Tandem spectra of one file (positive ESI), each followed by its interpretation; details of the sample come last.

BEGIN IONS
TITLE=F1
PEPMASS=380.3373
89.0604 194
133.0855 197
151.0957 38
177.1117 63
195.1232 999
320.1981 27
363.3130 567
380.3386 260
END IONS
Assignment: [M+NH4]+ of C20H42O5; probably 3,6,9,12-Tetraoxatetracosan-1-ol, CCCCCCCCCCCCOCCOCCOCCOCCO or a near isomer. Class: Organooxygen compounds. Estimated probability 0.79. Elutes at 1.9 min.
Structure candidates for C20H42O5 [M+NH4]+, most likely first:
0.79 3,6,9,12-Tetraoxatetracosan-1-ol, CCCCCCCCCCCCOCCOCCOCCOCCO
0.04 2-[2-[2-[2-(3-methylundecoxy)ethoxy]ethoxy]ethoxy]ethanol, CCCCCCCCC(C)CCOCCOCCOCCOCCO
0.17 other
Annotated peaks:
195.1232 C8H19O5+ loss of C12H27N
380.3386 precursor

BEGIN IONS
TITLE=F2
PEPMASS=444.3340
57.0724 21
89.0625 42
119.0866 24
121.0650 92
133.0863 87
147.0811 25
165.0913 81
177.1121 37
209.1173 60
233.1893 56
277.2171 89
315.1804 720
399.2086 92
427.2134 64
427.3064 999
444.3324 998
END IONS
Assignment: Likely CC(C)(C)CC(C)(C)c1ccc(OCCOCCOCCOCCOCCO)cc1 (C24H42O6, [M+NH4]+). Class: Benzene and substituted derivatives. Estimated probability 0.73. Elutes at 1.3 min.
Structure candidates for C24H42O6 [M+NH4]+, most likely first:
0.73 CC(C)(C)CC(C)(C)c1ccc(OCCOCCOCCOCCOCCO)cc1
0.05 CCCCCC(C)(C)c1ccc(OCCOCCOCCOCCOCCO)cc1
0.22 other
Annotated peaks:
121.0650 C8H9O+
165.0913 C10H13O2+
209.1173 C12H17O3+
233.1893 C16H25O+ (*CCOc1ccc(C(C)(C)CC(C)(C)C)cc1)
315.1804 C16H27O6+ (*c1ccc(OCCOCCOCCOCCOCCO)cc1)
427.3064 C24H43O6+ loss of NH3
444.3324 precursor

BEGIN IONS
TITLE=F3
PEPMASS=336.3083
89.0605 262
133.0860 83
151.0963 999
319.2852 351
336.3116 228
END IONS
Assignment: [M+NH4]+ of C18H38O4; probably Triethylene Glycol Monododecyl Ether, CCCCCCCCCCCCOCCOCCOCCO or a near isomer. Estimated probability 0.70. Elutes at 1.9 min.
Structure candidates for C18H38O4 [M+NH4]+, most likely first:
0.70 Triethylene Glycol Monododecyl Ether, CCCCCCCCCCCCOCCOCCOCCO
0.06 2-[2-[2-(10-methylundecoxy)ethoxy]ethoxy]ethanol, CC(C)CCCCCCCCCOCCOCCOCCO
0.05 2-[2-[2-(3-methylundecoxy)ethoxy]ethoxy]ethanol, CCCCCCCCC(C)CCOCCOCCOCCO
0.04 2-[2-[2-(9-methylundecoxy)ethoxy]ethoxy]ethanol, CCC(C)CCCCCCCCOCCOCCOCCO
0.03 2-[2-[2-(5-methylundecoxy)ethoxy]ethoxy]ethanol, CCCCCCC(C)CCCCOCCOCCOCCO
0.12 other
Annotated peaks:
151.0963 C6H15O4+ loss of C12H27N
319.2852 C18H39O4+ loss of NH3
336.3116 precursor

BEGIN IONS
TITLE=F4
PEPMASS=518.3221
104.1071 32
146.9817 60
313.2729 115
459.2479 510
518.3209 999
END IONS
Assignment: A weak lead: LPC 16:0, C24H50NO7P, [M+Na]+. Estimated probability 0.63. Elutes at 1.6 min.
Annotated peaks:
104.1071 C5H14NO+
146.9817 C2H5NaO4P+
313.2729 C19H37O3+
459.2479 C21H41NaO7P+ loss of C3H9N
518.3209 precursor

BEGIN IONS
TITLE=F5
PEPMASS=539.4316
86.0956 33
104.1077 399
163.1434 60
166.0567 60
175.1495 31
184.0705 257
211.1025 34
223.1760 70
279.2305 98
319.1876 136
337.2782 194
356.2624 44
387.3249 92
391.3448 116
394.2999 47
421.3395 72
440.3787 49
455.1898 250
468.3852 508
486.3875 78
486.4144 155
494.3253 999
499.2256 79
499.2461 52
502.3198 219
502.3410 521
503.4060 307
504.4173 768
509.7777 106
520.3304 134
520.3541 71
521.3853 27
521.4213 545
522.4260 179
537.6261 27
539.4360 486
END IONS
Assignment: Mass differences fit H2O to 521.4213. Fragments with one fitting formula: 163.1434 C7H19N2O2+, 104.1077 C5H14NO+. Commonly read as 104.1077 (choline), though other structures fit. Elutes at 1.3 min.

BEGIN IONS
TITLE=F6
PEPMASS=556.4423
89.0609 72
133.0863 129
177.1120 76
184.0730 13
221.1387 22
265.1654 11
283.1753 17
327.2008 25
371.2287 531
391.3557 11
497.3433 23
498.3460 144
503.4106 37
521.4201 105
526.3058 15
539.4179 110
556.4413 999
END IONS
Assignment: Tentatively Octaethylene glycol monododecyl ether, CCCCCCCCCCCCOCCOCCOCCOCCOCCOCCOCCOCCO or a related isomer (C28H58O9, [M+NH4]+). Estimated probability 0.60. Elutes at 1.6 min.
Structure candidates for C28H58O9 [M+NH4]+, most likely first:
0.60 Octaethylene glycol monododecyl ether, CCCCCCCCCCCCOCCOCCOCCOCCOCCOCCOCCOCCO
0.03 CCCCCCCCCCC(C)OCCOCCOCCOCCOCCOCCOCCOCCO (in silico)
0.37 other
Annotated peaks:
133.0863 C6H13O3+
177.1120 C8H17O4+
221.1387 C10H21O5+
327.2008 C14H31O8+
371.2287 C16H35O9+ loss of C12H27N
539.4179 C28H59O9+ loss of NH3
556.4413 precursor

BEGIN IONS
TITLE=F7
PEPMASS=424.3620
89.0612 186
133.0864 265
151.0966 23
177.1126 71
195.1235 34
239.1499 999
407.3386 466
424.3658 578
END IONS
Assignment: [M+NH4]+ of C22H46O6; probably Laureth-5, CCCCCCCCCCCCOCCOCCOCCOCCOCCO or a near isomer. Estimated probability 0.78. Elutes at 1.8 min.
Structure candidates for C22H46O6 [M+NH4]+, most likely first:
0.78 Laureth-5, CCCCCCCCCCCCOCCOCCOCCOCCOCCO
0.04 CCCCCCCCCCC(C)OCCOCCOCCOCCOCCO
0.18 other
Annotated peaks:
239.1499 C10H23O6+ loss of C12H27N
407.3386 C22H47O6+ loss of NH3
424.3658 precursor

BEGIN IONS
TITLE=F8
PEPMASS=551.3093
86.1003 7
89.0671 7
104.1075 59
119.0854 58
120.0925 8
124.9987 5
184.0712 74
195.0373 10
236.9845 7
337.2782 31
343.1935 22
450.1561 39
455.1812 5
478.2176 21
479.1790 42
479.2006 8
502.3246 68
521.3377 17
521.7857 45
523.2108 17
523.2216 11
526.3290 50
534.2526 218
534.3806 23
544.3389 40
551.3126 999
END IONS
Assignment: Fragments with one fitting formula: 119.0854 C9H11+, 104.1075 C5H14NO+. Commonly read as 104.1075 (choline), though other structures fit. Elutes at 1.4 min.

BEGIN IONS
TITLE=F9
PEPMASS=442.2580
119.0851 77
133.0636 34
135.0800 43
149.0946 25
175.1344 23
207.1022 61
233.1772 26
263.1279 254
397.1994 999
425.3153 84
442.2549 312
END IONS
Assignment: Best ion formula, uncertain: C26H36NO5+. Estimated probability 0.56. Elutes at 1.2 min.
Annotated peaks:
119.0851 C9H11+
135.0800 C9H11O+
207.1022 C12H15O3+
263.1279 C15H19O4+ loss of C11H17NO
397.1994 C24H29O5+ loss of C2H7N
442.2549 precursor

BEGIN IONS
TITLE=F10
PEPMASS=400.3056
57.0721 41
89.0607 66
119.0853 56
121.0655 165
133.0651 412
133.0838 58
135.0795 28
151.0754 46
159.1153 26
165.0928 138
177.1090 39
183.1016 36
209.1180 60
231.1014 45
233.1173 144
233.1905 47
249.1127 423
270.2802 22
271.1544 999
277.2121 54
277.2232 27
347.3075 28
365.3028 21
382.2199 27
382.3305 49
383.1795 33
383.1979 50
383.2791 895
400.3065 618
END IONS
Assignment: [M+NH4]+ of C22H38O5; best candidate, uncertain: Triton X-45(n=4), CC(C)(C)CC(C)(C)c1ccc(OCCOCCOCCOCCO)cc1. Estimated probability 0.56. Elutes at 1.3 min.
Structure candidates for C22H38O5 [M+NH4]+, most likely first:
0.56 Triton X-45(n=4), CC(C)(C)CC(C)(C)c1ccc(OCCOCCOCCOCCO)cc1
0.03 CCCCCC(C)(C)c1ccc(OCCOCCOCCOCCO)cc1
0.41 other
Annotated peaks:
119.0853 C9H11+
121.0655 C8H9O+
133.0651 C9H9O+
151.0754 C9H11O2+
209.1180 C12H17O3+ loss of C10H25NO2
271.1544 C14H23O5+ loss of C8H19N
383.2791 C22H39O5+ loss of NH3
400.3065 precursor

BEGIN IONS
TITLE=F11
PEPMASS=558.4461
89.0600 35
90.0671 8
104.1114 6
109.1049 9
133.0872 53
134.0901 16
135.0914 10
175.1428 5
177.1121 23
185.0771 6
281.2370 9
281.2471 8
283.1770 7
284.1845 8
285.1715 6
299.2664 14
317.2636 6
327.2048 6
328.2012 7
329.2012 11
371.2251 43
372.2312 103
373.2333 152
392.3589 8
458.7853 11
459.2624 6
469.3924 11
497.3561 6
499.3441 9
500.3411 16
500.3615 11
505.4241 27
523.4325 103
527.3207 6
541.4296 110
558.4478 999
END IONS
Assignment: Best ion formula, uncertain: C28H62NO9+. What was isolated is the M+2 isotope of that ion. Elutes at 1.7 min.

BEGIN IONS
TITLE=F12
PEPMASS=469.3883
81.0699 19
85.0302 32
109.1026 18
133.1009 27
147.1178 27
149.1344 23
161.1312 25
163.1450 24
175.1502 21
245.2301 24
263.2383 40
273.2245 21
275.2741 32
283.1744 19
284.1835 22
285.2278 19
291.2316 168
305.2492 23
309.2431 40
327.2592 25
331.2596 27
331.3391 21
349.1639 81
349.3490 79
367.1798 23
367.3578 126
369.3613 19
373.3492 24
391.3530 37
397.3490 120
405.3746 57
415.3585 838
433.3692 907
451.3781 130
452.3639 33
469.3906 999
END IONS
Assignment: C28H53O5+; most likely C28H52O5 as [M+H]+. No structure assigned. Estimated probability 0.87. Elutes at 1.5 min.
Annotated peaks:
263.2383 C18H31O+
309.2431 C19H33O3+ loss of C9H20O2
367.3578 C24H47O2+ loss of C4H6O3
397.3490 C28H45O+ loss of H8O4
405.3746 C27H49O2+ loss of CH2O2 + H2O
415.3585 C28H47O2+ loss of 3 H2O
433.3692 C28H49O3+ loss of 2 H2O
451.3781 C28H51O4+ loss of H2O
469.3906 precursor

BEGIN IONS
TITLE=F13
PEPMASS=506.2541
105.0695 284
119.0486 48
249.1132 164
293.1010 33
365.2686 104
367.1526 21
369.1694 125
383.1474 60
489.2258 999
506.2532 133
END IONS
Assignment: Best ion formula, uncertain: C30H36NO6+. Estimated probability 0.57. Elutes at 1.5 min.
Annotated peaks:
105.0695 C8H9+
119.0486 C8H7O+
249.1132 C14H17O4+
369.1694 C22H25O5+ loss of C8H11NO
383.1474 C22H23O6+ loss of C8H13N
489.2258 C30H33O6+ loss of NH3
506.2532 precursor

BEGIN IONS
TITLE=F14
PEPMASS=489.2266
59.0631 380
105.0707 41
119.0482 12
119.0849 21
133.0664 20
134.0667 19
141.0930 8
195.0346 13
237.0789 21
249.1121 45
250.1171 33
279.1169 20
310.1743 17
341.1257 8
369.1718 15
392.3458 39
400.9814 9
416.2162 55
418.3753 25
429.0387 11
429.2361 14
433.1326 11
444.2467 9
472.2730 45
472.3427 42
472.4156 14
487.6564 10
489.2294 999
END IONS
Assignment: Fragments with one fitting formula: 119.0849 C9H11+, 105.0707 C8H9+. Elutes at 1.5 min.

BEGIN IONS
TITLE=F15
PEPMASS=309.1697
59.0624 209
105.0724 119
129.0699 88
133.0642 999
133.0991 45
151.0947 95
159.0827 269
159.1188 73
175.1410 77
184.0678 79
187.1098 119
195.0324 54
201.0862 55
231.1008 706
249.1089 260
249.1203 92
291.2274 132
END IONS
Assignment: Best ion formula, uncertain: C17H25O5+. This scan alone may not settle the call. Estimated probability 0.73. Elutes at 1.3 min.
Annotated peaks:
129.0699 C10H9+ loss of C7H16O5
133.0642 C9H9O+ loss of C8H16O4
231.1008 C14H15O3+ loss of C3H10O2

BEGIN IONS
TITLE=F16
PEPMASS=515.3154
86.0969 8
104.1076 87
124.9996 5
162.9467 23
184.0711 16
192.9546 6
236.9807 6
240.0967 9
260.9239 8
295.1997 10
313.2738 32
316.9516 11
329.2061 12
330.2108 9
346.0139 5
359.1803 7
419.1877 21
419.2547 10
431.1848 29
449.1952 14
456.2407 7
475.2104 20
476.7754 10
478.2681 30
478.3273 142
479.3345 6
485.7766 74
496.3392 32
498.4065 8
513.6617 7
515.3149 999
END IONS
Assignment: Fragments with one fitting formula: 104.1076 C5H14NO+, 86.0969 C5H12N+. Commonly read as 104.1076 (choline), though other structures fit. Elutes at 1.7 min.

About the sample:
Run type: pooled QC
Method: positive mode
Study: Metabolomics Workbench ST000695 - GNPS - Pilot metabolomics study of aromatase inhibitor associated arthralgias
Keywords: Metabolomics Workbench, ST000695, MS analysis
